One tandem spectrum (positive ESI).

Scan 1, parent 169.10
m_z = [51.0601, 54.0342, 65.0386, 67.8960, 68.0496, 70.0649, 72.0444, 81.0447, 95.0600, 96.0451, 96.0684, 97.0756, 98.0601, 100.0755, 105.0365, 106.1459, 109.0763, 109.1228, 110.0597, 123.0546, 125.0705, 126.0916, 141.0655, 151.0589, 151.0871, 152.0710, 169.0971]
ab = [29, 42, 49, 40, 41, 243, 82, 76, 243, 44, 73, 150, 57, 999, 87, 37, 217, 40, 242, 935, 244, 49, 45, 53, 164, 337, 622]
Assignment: Not annotated. RT = 6.2 min

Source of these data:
Source: Homo sapiens
Mass spectrometer: Q Exactive
Study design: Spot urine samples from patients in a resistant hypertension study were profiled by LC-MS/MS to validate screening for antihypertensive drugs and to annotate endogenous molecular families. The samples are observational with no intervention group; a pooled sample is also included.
This injection: material: urine; extract: chloroform/methanol/water (1:3:1); clinical group: resistant hypertension patients; smoking: NonSmoker; method: pHILIC, Q Exactive, positive mode MS/MS
Data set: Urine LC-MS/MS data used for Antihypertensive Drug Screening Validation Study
